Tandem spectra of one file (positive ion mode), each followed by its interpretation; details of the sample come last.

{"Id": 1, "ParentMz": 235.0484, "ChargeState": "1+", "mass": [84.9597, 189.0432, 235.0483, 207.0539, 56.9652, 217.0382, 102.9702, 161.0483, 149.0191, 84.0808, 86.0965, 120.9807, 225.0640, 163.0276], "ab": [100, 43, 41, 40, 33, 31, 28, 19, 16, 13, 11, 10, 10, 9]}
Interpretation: Reads as calcium adduct ion (CaC7H15O6+). Confidence 0.77. Eluted at 1.6 min.

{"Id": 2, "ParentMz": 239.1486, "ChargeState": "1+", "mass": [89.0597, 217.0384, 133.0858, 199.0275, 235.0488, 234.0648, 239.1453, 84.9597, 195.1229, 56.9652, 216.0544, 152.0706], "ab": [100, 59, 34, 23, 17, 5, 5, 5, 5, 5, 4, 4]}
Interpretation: Tentatively pentaethylene glycol, OCCOCCOCCOCCOCCO or a related isomer (C10H22O6, [M+H]+). Confidence 0.58. Eluted at 1.6 min.
Assigned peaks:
- 89.0597 C4H9O2+
- 195.1229 C8H19O5+ (loss of C2H4O)
Ranked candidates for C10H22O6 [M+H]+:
- pentaethylene glycol, OCCOCCOCCOCCOCCO, p=0.45
- 4-[2-[2-(2-hydroxyethoxy)ethoxy]ethoxy]butane-1,3-diol, OCCOCCOCCOCC(O)CCO, p=0.04
- other, p=0.51

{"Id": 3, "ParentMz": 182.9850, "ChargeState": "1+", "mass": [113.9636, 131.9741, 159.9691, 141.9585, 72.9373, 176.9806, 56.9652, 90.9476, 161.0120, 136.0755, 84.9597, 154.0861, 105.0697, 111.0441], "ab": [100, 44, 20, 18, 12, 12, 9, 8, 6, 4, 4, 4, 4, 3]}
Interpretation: Reads as inorganic or metal-containing ion. Confidence 0.80. Eluted at 1.6 min.

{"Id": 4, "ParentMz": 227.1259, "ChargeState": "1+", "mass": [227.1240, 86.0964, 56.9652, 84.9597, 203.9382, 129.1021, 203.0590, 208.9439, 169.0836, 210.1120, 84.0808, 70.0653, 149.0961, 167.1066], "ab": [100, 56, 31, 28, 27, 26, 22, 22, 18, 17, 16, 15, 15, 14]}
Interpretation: Small ions: 149.0961 C10H13O+, 86.0964 C5H12N+, 84.0808 C5H10N+, 70.0653 C4H8N+. Possible markers: 86.0964 (leucine or isoleucine immonium), 84.0808 (lysine or pipecolate immonium), 70.0653 (proline immonium). No confident formula. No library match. Eluted at 1.6 min.

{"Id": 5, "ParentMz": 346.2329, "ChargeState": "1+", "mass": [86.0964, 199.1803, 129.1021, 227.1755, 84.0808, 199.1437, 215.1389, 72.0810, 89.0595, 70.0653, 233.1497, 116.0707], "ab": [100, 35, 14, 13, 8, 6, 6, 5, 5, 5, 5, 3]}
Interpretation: Tentatively Leu-Leu-Thr, CC(C)CC(N)C(=O)NC(CC(C)C)C(=O)NC(C(=O)O)C(C)O or a related isomer (C16H31N3O5, [M+H]+). Likely class: Polypeptides. Confidence 0.50. Eluted at 1.6 min.
Assigned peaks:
- 70.0653 C4H8N+
- 72.0810 C4H10N+
- 84.0808 C5H10N+
- 86.0964 C5H12N+
- 89.0595 C4H9O2+
- 129.1021 C6H13N2O+
- 199.1437 C10H19N2O2+
- 199.1803 C11H23N2O+
- 215.1389 C10H19N2O3+
- 227.1755 C12H23N2O2+
- 233.1497 C10H21N2O4+

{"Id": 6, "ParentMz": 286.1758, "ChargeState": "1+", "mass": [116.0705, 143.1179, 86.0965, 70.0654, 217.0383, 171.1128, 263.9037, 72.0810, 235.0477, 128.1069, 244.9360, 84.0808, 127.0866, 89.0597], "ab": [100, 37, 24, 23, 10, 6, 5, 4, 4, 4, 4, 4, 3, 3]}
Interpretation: Tentatively Ala-Val-Pro, CC(N)C(=O)NC(C(=O)N1CCCC1C(=O)O)C(C)C or a related isomer (C13H23N3O4, [M+H]+). Likely class: Carboxylic acids and derivatives. Confidence 0.52. Eluted at 1.6 min.
Assigned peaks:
- 70.0654 C4H8N+
- 72.0810 C4H10N+
- 86.0965 C5H12N+
- 116.0705 C5H10NO2+
- 128.1069 C7H14NO+
- 143.1179 C7H15N2O+
- 171.1128 C8H15N2O2+
Ranked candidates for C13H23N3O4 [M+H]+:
- Ala-Val-Pro, CC(N)C(=O)NC(C(=O)N1CCCC1C(=O)O)C(C)C, p=0.45
- Val-Ala-Pro, CC(NC(=O)C(N)C(C)C)C(=O)N1CCCC1C(=O)O, p=0.04
- CC(C)CC(N)C(=O)NCC(=O)N1CCCC1C(=O)O, p=0.04
- other, p=0.47

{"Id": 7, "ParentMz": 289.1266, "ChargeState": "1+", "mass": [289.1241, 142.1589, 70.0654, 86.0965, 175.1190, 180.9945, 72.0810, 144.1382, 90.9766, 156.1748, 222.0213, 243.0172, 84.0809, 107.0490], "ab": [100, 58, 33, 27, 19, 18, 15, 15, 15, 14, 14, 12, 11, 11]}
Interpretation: Small ions: 86.0965 C5H12N+, 84.0809 C5H10N+, 72.0810 C4H10N+, 70.0654 C4H8N+. Possible markers: 86.0965 (leucine or isoleucine immonium), 84.0809 (lysine or pipecolate immonium), 70.0654 (proline immonium). No confident formula. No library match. Eluted at 1.6 min.

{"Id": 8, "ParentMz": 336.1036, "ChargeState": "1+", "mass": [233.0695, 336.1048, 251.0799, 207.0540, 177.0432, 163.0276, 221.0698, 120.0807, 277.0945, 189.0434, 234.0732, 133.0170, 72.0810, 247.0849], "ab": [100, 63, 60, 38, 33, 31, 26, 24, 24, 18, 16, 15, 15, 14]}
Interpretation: Small ions: 120.0807 C8H10N+, 72.0810 C4H10N+. Possible markers: 120.0807 (phenylalanine immonium). No confident formula. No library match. Eluted at 1.6 min.

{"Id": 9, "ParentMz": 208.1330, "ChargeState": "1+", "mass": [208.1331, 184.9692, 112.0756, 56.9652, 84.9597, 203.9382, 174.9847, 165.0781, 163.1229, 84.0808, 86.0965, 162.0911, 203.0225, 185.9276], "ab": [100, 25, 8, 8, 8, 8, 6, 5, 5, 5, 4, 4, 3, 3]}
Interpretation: Tentative composition C12H18NO2+. Eluted at 1.6 min.

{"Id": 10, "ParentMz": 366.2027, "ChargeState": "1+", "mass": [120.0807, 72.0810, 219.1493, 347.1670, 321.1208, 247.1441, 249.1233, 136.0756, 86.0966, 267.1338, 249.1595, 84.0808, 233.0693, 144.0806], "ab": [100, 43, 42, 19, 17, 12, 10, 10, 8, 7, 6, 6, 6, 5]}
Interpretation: Tentatively Thr-Phe-Val, CC(C)C(NC(=O)C(Cc1ccccc1)NC(=O)C(N)C(C)O)C(=O)O or a related isomer (C18H27N3O5, [M+H]+). Confidence 0.51. Eluted at 1.6 min.
Assigned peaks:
- 72.0810 C4H10N+
- 84.0808 C5H10N+
- 86.0966 C5H12N+
- 120.0807 C8H10N+
- 136.0756 C8H10NO+
- 144.0806 C10H10N+
- 219.1493 C13H19N2O+
- 247.1441 C14H19N2O2+
- 249.1233 C13H17N2O3+
- 249.1595 C14H21N2O2+
- 267.1338 C13H19N2O4+ (loss of C5H9NO)

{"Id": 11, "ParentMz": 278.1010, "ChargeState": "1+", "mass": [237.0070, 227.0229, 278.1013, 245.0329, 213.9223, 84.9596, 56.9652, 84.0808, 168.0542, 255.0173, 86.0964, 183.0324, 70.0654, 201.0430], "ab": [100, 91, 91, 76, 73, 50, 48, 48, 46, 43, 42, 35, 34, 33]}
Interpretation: Small ions: 86.0964 C5H12N+, 84.0808 C5H10N+, 70.0654 C4H8N+. Possible markers: 86.0964 (leucine or isoleucine immonium), 84.0808 (lysine or pipecolate immonium), 70.0654 (proline immonium). No confident formula. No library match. Eluted at 1.6 min.

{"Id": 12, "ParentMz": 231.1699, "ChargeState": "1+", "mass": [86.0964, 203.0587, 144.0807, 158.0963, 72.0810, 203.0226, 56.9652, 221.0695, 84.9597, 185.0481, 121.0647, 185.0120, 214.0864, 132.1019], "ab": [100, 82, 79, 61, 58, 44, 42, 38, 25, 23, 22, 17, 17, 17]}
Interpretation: Tentative composition C11H23N2O3+. Much of the strong signal is not assigned to this ion. Eluted at 1.7 min.

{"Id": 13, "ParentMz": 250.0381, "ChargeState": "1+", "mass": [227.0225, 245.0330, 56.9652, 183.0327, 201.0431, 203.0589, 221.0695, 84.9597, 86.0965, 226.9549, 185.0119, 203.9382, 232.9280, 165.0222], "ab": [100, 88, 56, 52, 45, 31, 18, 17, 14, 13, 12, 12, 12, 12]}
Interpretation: Reads as metal adduct ion. Confidence 0.54. Eluted at 1.7 min.

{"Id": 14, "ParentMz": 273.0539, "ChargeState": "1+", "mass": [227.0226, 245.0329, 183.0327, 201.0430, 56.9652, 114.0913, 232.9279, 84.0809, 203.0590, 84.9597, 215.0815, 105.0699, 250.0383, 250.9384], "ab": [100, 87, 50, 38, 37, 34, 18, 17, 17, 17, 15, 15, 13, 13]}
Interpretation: Small ions: 105.0699 C8H9+, 84.0809 C5H10N+. Possible markers: 84.0809 (lysine or pipecolate immonium). No confident formula. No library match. Eluted at 1.7 min.

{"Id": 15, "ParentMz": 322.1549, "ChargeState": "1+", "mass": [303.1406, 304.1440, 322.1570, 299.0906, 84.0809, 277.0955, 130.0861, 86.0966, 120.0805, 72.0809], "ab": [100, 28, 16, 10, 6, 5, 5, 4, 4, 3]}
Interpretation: Tentative composition C19H20N3O2+. Eluted at 1.7 min.

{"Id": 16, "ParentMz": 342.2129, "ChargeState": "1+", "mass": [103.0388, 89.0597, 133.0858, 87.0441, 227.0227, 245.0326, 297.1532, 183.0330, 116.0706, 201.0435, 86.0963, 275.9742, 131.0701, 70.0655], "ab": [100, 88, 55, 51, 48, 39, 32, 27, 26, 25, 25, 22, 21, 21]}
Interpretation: Tentative composition C14H32NO8+. This scan alone may not settle the call. Confidence 0.77. Eluted at 1.7 min.
Assigned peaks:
- 87.0441 C4H7O2+
- 89.0597 C4H9O2+
- 103.0388 C4H7O3+
- 131.0701 C6H11O3+
- 297.1532 C12H25O8+ (loss of C2H7N)

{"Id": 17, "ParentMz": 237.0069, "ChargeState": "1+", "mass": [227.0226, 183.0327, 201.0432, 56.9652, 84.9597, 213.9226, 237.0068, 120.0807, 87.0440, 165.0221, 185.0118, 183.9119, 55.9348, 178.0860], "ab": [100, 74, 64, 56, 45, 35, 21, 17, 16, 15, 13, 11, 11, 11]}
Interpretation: Reads as calcium adduct ion (CaC9H9O5+). Confidence 0.50. Eluted at 1.7 min.

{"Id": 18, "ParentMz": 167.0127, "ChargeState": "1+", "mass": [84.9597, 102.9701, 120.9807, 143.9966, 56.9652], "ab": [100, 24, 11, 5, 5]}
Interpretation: Reads as inorganic or metal-containing ion. Confidence 0.80. Eluted at 1.7 min.

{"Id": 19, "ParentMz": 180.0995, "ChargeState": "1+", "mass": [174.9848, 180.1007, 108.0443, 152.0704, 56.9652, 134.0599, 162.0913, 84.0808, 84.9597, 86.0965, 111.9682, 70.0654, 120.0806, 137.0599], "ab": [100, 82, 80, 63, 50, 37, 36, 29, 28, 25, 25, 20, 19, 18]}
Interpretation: Small ions: 86.0965 C5H12N+, 84.0808 C5H10N+, 70.0654 C4H8N+. Possible markers: 86.0965 (leucine or isoleucine immonium), 84.0808 (lysine or pipecolate immonium), 70.0654 (proline immonium). No confident formula. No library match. Eluted at 1.7 min.

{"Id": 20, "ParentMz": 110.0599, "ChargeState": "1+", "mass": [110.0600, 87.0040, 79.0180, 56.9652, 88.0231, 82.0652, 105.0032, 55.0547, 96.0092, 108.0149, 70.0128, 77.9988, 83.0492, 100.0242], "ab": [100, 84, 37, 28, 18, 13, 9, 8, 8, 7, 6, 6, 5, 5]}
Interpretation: Tentative composition C6H8NO+. Possibly formed in the source. Eluted at 1.7 min.

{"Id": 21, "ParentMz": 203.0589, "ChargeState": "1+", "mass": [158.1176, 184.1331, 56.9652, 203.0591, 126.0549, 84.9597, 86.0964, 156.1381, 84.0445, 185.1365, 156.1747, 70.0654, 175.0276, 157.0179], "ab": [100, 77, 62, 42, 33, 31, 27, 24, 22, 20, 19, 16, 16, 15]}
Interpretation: Neutral losses: C2H4 to 175.0276, C2H6O to 157.0179. Small ions: 86.0964 C5H12N+, 84.0445 C4H6NO+, 70.0654 C4H8N+. Possible markers: 86.0964 (leucine or isoleucine immonium), 84.0445 (glutamate or glutamine fragment), 70.0654 (proline immonium). No confident formula. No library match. Eluted at 1.7 min.

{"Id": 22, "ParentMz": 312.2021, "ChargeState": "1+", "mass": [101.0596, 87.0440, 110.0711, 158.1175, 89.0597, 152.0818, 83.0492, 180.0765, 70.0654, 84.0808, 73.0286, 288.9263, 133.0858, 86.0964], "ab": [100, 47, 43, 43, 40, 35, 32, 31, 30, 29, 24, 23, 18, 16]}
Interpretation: Tentative composition C13H30NO7+. This scan alone may not settle the call. Confidence 0.80. Eluted at 1.7 min.
Assigned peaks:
- 73.0286 C3H5O2+
- 83.0492 C5H7O+
- 87.0440 C4H7O2+
- 89.0597 C4H9O2+
- 101.0596 C5H9O2+
- 158.1175 C8H16NO2+

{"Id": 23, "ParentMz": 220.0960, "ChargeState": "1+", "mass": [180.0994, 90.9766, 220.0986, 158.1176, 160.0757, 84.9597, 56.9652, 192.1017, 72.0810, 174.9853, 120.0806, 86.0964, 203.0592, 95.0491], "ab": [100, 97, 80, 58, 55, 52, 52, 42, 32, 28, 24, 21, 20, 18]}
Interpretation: Tentative composition C12H14NO3+. Eluted at 1.7 min.

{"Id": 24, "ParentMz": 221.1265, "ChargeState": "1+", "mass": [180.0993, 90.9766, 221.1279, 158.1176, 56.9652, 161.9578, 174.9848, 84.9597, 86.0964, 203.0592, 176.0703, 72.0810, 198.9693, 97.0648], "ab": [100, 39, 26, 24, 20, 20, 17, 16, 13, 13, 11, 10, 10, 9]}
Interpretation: Tentative composition C10H18N2NaO2+. This ion alone may not settle the call. Confidence 0.75. Eluted at 1.7 min.
Assigned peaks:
- 72.0810 C4H10N+
- 86.0964 C5H12N+
- 97.0648 C6H9O+
- 158.1176 C8H16NO2+ (loss of C2H2NNa)
- 180.0993 C8H15NNaO2+ (loss of C2H3N)
- 221.1279 C10H18N2NaO2+ (precursor)

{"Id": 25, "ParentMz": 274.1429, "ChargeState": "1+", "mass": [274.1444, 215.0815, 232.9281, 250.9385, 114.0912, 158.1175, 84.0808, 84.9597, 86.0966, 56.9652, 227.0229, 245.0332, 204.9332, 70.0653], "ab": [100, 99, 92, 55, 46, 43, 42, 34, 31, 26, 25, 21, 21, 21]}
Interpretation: Tentative composition C16H20NO3+. This scan alone may not settle the call. Eluted at 1.7 min.

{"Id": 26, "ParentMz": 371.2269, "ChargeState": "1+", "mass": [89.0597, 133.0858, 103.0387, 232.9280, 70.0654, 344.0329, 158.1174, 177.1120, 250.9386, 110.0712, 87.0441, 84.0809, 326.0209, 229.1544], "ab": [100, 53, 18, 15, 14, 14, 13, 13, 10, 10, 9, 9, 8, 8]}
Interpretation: Small ions: 103.0387 C4H7O3+, 89.0597 C4H9O2+, 87.0441 C4H7O2+, 84.0809 C5H10N+, 70.0654 C4H8N+. Possible markers: 89.0597 (polyethylene glycol unit). No confident formula. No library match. Eluted at 1.8 min.

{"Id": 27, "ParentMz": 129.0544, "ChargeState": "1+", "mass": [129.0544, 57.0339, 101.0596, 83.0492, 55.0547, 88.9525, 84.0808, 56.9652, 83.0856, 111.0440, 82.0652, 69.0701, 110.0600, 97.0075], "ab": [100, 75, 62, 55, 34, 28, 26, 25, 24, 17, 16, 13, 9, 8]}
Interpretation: Neutral losses: H2O to 111.0440, CO to 101.0596, CH2O2 to 83.0492, C2H2O3 to 55.0547. Small ions: 83.0492 C5H7O+, 69.0701 C5H9+, 57.0339 C3H5O+, 55.0547 C4H7+. No confident formula. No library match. Eluted at 1.8 min.

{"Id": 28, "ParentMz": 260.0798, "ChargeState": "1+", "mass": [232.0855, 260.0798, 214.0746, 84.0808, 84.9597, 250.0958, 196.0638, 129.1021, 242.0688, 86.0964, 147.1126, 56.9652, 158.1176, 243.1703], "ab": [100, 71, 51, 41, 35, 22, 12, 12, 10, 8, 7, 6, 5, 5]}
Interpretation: Reads as calcium adduct ion (CaC9H18NO5+). Confidence 0.53. Eluted at 1.8 min.

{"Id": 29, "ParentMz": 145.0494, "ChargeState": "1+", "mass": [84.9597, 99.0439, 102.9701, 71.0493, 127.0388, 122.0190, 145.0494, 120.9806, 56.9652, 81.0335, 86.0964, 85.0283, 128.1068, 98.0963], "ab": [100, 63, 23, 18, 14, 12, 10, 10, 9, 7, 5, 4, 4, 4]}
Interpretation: Tentative composition C6H9O4+. Much of the strong signal is not assigned to this ion. Eluted at 1.8 min.

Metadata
Sample origin: Homo sapiens
Instrument: Q Exactive
Study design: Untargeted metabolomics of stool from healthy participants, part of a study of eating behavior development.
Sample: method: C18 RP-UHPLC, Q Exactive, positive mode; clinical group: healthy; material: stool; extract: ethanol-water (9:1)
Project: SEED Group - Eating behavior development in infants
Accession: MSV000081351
